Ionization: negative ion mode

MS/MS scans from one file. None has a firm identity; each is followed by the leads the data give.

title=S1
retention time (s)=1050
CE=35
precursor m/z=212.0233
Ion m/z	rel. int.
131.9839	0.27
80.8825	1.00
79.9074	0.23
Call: Reads as inorganic or metal-containing ion. (p = 0.65)

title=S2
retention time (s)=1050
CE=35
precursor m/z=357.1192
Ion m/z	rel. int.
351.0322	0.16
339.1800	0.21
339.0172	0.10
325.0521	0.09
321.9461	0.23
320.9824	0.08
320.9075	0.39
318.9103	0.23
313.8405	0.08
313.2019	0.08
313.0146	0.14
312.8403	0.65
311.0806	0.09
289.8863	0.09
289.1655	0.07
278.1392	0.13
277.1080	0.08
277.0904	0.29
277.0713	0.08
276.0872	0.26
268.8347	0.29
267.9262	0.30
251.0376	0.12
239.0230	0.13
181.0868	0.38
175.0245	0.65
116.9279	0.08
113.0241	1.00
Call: Best ion formula, uncertain: C16H21O9-.

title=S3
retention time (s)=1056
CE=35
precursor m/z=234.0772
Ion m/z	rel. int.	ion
191.0906	0.09
190.0870	1.00	C11H12NO2- (CO2 lost)
162.0921	0.05	C10H12NO- (C2O3 lost)
Call: Likely formula C12H13NO4 ([M-H]-, ion C12H12NO4-). (p = 0.89)

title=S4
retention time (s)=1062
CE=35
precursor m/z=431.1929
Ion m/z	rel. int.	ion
413.1818	0.18	C20H29O9- (H2O lost)
413.0861	0.05
396.0032	0.09
387.2025	0.12	C19H31O8- (CO2 lost)
386.7844	0.24
385.1173	0.49
385.0313	0.28
384.1054	0.05
373.0381	0.08
369.1919	0.08	C19H29O7- (CH2O3 lost)
363.8107	0.05
363.1649	0.19	C16H27O9- (C4H4O lost)
363.0387	0.07
362.8784	0.07
357.1458	0.06
345.0002	0.12
299.8315	0.09
269.0455	0.16
256.1635	0.09
255.1600	1.00	C14H23O4-
255.1236	0.05	C13H19O5-
255.0645	0.08
254.8560	0.28
232.8742	0.09
193.0351	0.20	C6H9O7-
187.0067	0.29
175.0245	0.46	C6H7O6-
113.0238	0.06	C5H5O3-
Call: Best ion formula, uncertain: C20H31O10-. (p = 0.84)

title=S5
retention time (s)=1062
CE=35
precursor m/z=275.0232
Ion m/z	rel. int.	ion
259.9994	0.07
196.0692	0.09
195.0658	1.00	C10H11O4- (SO3 lost)
Call: [M-H]- of C10H12O7S; probably Dihydro-ferulic acid sulfate, COc1cc(CCC(=O)O)ccc1OS(=O)(=O)O or a near isomer. Class: Phenylpropanoic acids. (p = 0.86).
Chance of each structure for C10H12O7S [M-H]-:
  Dihydro-ferulic acid sulfate, COc1cc(CCC(=O)O)ccc1OS(=O)(=O)O, p=0.16
  COc1ccc(CCC(=O)O)cc1OS(=O)(=O)O, p=0.09
  other, p=0.75

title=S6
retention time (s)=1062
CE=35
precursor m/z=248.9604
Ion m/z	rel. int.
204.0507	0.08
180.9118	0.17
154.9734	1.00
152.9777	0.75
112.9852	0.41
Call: Reads as inorganic or metal-containing ion. (p = 0.80)

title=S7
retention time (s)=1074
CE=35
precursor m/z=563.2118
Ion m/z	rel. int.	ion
517.2052	0.08	C25H34NaO10- (CH2O2 lost)
496.2265	0.20
496.0669	0.08
495.7843	0.04
495.2230	1.00
387.1786	0.27	C20H28NaO6-
319.1912	0.14	C19H27O4-
Call: Best ion formula, uncertain: C26H36NaO12-. This ion alone may not settle the call. (p = 0.82)

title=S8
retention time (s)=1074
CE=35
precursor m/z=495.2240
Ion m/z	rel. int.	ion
427.8577	0.04
427.1965	0.04	C21H31O9- (C4H4O lost)
320.1943	0.16
319.1909	1.00	C19H27O4-
319.0805	0.04
193.0349	0.05	C6H9O7-
175.0243	0.05	C6H7O6-
Call: Likely formula C25H36O10 ([M-H]-, ion C25H35O10-). (p = 0.86)

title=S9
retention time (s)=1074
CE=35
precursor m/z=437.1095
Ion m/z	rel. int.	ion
419.0984	0.05	C20H19O10- (H2O lost)
409.8534	0.18
409.0813	0.10
401.0757	0.08
399.0733	0.07
393.8234	0.08
392.1388	0.07
391.1350	0.14
390.7702	0.19
368.8919	0.06
368.8288	0.22
368.7488	0.06
365.8295	0.05
357.0804	0.08
356.9374	0.05
356.0742	0.42	C15H16O10-•
312.0847	0.27	C14H16O8-•
294.9732	0.06
262.1441	0.07
262.0799	0.09
261.1124	0.08	C15H17O4-
261.0765	1.00	C14H13O5-
261.0422	0.05
261.0074	0.08
260.8729	0.07
217.0865	0.05	C13H13O3-
193.0349	0.07	C6H9O7-
175.0245	0.29	C6H7O6-
Call: Best ion formula, uncertain: C20H21O11-. (p = 0.63)

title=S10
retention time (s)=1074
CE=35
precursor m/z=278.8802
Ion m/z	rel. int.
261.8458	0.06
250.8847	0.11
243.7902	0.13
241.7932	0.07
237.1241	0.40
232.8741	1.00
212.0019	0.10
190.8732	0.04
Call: Reads as inorganic or metal-containing ion. (p = 0.65)

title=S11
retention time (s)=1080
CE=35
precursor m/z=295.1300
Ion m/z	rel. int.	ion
277.1192	0.19	C14H17N2O4- (H2O lost)
269.0098	0.04
251.0370	0.06
250.9993	0.40
238.9993	0.08
235.9759	0.12
227.1284	0.05	C12H19O4- (C2N2O lost)
164.9266	0.20
145.0614	1.00	C5H9N2O3-
127.0508	0.12	C5H7N2O2-
Call: Best ion formula, uncertain: C14H19N2O5-. (p = 0.70).
Chance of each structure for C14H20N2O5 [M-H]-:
  COc1cc(CCNC(CCC(N)=O)C(=O)O)ccc1O (in silico), p=0.11
  CCOc1cc(CNC(CCC(N)=O)C(=O)O)ccc1O, p=0.03
  other, p=0.86

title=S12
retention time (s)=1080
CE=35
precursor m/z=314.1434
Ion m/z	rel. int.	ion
186.1035	0.08
185.1001	1.00	C10H17OS-
Call: Best ion formula, uncertain: C15H24NO4S-. (p = 0.85)

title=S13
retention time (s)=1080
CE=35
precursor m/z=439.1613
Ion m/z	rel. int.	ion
404.0703	0.05
404.0407	0.08
403.9990	0.07
403.0569	0.05
402.0532	0.14
393.0504	0.04
372.1120	0.25
371.9003	0.09
371.8402	0.54
371.1344	0.12	C17H23O9- (C4H4O lost)
370.8262	0.04
359.1140	0.11	C19H19O7- (C2H8O3 lost)
329.1388	0.25	C19H21O5-
319.1296	0.13
310.9716	0.09
309.9650	0.23
264.1318	0.09
263.1284	1.00	C15H19O4-
263.0917	0.11	C14H15O5-
230.0125	0.09
219.1381	0.08	C14H19O2-
209.9175	0.11
193.0350	0.26	C6H9O7-
187.0065	0.17
175.0244	0.24	C6H7O6-
Call: Best ion formula, uncertain: C21H27O10-. (p = 0.78)

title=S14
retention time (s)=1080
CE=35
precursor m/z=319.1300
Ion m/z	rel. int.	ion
301.1192	0.26	C16H17N2O4- (H2O lost)
301.0529	0.10
276.1441	0.13
275.1396	1.00	C15H19N2O3- (CO2 lost)
274.8813	0.07
257.1288	0.15	C15H17N2O2- (CH2O3 lost)
251.8222	0.08
247.1092	0.05	C13H15N2O3- (C3H4O2 lost)
232.1337	0.13	C14H18NO2- (C2HNO3 lost)
168.0666	0.07	C8H10NO3-
151.0641	0.04
138.0554	0.12	C7H8NO2-
136.0761	0.15	C8H10NO-
122.0604	0.16	C7H8NO-
Call: Best ion formula, uncertain: C16H19N2O5-. (p = 0.90)

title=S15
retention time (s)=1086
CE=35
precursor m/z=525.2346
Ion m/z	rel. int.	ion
507.2230	0.33	C26H35O10- (H2O lost)
489.0399	0.07
488.0363	0.09
487.0422	0.09
465.2130	0.10	C24H33O9- (C2H4O2 lost)
464.2368	0.14
463.7383	0.09
463.2331	0.67	C25H35O8- (CH2O3 lost)
457.7564	0.14
457.2069	0.08	C22H33O10- (C4H4O lost)
457.1057	0.05
449.2173	0.23	C24H33O8- (C2H4O3 lost)
445.8654	0.08
427.1583	0.08
405.1758	0.18	C18H29O10-
351.0171	0.08
350.2052	0.17
349.2017	1.00	C20H29O5-
349.0920	0.10	C17H17O8-
349.0274	0.23
349.0021	0.07
331.1911	0.06	C20H27O4-
325.9037	0.04
315.8259	0.07
254.8559	0.05
187.0064	0.09
175.0241	0.05	C6H7O6-
Call: Best ion formula, uncertain: C26H37O11-. (p = 0.81).
Chance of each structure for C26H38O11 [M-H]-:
  CC12CCC(OC3OC(C(=O)O)C(O)C(O)C3O)CC1CCC1C2C(=O)CC2(C)C1CCC2(O)C(=O)O, p=0.20
  other, p=0.80

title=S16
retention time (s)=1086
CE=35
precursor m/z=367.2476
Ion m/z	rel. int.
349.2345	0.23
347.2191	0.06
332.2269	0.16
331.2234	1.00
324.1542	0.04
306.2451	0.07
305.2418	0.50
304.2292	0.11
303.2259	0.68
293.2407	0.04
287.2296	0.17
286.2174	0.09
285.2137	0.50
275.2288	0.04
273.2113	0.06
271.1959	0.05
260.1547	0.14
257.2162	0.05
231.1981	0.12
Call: Best ion formula, uncertain: C21H35O5-. Some main peaks are unassigned, so the spectrum may be mixed.

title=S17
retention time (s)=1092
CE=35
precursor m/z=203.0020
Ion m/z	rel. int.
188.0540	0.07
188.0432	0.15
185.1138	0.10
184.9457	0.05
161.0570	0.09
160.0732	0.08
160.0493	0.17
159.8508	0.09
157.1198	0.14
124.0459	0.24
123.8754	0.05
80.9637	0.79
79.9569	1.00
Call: Best ion formula, uncertain: C7H7O5S-.

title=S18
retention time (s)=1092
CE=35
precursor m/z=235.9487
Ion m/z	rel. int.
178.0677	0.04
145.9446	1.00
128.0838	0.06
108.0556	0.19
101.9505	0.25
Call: Reads as inorganic or metal-containing ion. (p = 0.80)

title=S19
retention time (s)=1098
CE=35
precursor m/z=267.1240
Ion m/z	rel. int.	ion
249.1128	0.06	C14H17O4- (H2O lost)
238.1161	0.11
237.1129	1.00	C13H17O4- (CH2O lost)
223.1337	0.18	C13H19O3- (CO2 lost)
223.0970	0.05	C12H15O4- (C2H4O lost)
221.8420	0.17
205.1229	0.18	C13H17O2- (CH2O3 lost)
193.1228	0.10	C12H17O2- (C2H2O3 lost)
187.1122	0.09	C13H15O- (CH4O4 lost)
165.0914	0.10	C10H13O2-
163.1120	0.05	C11H15O-
153.0916	0.36	C9H13O2-
151.1123	0.18	C10H15O-
147.0808	0.07	C10H11O-
138.0314	0.07
136.0841	0.05
135.0810	0.65	C9H11O-
129.0552	0.32	C6H9O3-
123.0810	0.27	C8H11O-
121.0651	0.06	C8H9O-
111.0446	0.12	C6H7O2-
109.0650	0.04	C7H9O-
Call: Best ion formula, uncertain: C14H19O5-. (p = 0.86)
